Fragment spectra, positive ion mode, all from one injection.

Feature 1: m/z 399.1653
266.129 (100)[C16H16N3O+] 185.072 (24)[C11H9N2O+] 275.119 (15)[C18H15N2O+] 195.059 (15) 213.064 (15) 167.059 (14)[C11H7N2+] 267.132 (14) 215.088 (12)[C17H11+] 221.102 (10)[C10H13N4O2+] 133.098 (9)[C5H13N2O2+] 349.011 (8) 84.083 (8)[C5H10N+] 141.003 (8) 263.245 (8) 202.088 (8)[C12H12NO2+] 239.179 (8)[C18H23+] 163.008 (7) 172.098 (7)[C8H14NO3+] 255.073 (7)[C9H11N4O5+] 397.192 (7) 94.067 (7)[C6H8N+] 302.138 (7)[C17H20NO4+ (loss of C3H3N3O)]
Ion C20H23N4O5+, likely [M+H]+ of C20H22N4O5; structure open. A better scan would help confirm this. RT 301 s.
Possible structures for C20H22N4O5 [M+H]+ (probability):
  0.17 CC(C)C(NC(=O)c1cc2c(cn1)[nH]c1ccccc12)C(=O)NC(CO)C(=O)O (in silico)
  0.83 not listed

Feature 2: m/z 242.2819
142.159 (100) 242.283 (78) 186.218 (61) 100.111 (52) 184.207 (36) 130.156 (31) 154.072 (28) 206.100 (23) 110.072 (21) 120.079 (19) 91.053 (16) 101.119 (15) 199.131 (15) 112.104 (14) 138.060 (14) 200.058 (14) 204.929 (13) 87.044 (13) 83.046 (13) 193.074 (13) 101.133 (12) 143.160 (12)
[M]+ of C16H36N; best candidate, uncertain: Tetrabutylammonium, CCCC[N+](CCCC)(CCCC)CCCC. Some main peaks are unassigned, so the spectrum may be mixed. RT 291 s.

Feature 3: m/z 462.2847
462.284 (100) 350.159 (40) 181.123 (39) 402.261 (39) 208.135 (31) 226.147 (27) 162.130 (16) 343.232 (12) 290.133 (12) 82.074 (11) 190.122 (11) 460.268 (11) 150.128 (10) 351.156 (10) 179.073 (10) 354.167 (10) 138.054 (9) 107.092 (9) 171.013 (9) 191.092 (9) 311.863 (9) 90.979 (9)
Neutral losses: C2H4O2 to 402.261. RT 457 s.

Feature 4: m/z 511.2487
227.115 (100)[C9H15N4O3+] 255.110 (94)[C10H15N4O4+] 228.118 (29) 283.104 (22)[C11H15N4O5+] 256.111 (18) 130.065 (13)[C9H8N+] 229.151 (10) 284.106 (7) 116.070 (6)[C5H10NO2+] 131.069 (4) 213.120 (4) 158.058 (4) 110.073 (3) 285.113 (3) 183.150 (3) 229.120 (3) 257.118 (3)
Ion C27H35N4O6+, likely [M+H]+ of C27H34N4O6; structure open. A better scan would help confirm this. RT 270 s.

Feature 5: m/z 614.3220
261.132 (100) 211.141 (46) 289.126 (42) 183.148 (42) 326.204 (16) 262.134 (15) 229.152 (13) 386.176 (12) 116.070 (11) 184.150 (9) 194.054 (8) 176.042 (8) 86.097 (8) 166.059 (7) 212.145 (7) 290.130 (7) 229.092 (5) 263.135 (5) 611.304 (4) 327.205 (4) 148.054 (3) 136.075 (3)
Fragments with one fitting formula: 116.070 C5H10NO2+, 86.097 C5H12N+. RT 270 s.

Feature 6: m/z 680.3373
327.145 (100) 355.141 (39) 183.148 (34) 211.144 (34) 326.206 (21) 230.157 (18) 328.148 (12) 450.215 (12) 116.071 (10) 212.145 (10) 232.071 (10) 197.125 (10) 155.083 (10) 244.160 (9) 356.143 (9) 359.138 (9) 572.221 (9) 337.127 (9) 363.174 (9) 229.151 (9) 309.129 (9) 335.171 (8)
Fragments with one fitting formula: 116.071 C5H10NO2+. RT 285 s.

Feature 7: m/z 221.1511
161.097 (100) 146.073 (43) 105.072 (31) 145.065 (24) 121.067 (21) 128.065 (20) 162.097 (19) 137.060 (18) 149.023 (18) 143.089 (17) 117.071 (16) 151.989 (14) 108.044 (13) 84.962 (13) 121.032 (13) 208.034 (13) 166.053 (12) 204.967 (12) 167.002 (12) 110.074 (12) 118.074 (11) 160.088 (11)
Ion formula probably C12H22NaO2+. The call may need more than this one scan. Some main peaks are unassigned, so the spectrum may be mixed. RT 330 s.

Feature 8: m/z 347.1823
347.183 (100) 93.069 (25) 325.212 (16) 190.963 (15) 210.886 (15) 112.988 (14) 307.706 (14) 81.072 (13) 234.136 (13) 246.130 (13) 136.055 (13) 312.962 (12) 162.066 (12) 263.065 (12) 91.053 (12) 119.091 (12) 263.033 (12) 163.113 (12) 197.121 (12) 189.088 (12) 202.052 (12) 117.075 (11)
Ion formula probably C18H28NaO5+. Another ion of the same compound would help confirm this. RT 385 s.

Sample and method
Source given for the study: environmental samples
MS platform: maXis
Preparation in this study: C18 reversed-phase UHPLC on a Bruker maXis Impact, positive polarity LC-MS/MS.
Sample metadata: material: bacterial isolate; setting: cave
Dataset: Cave Bacteria Metabolic Profiling
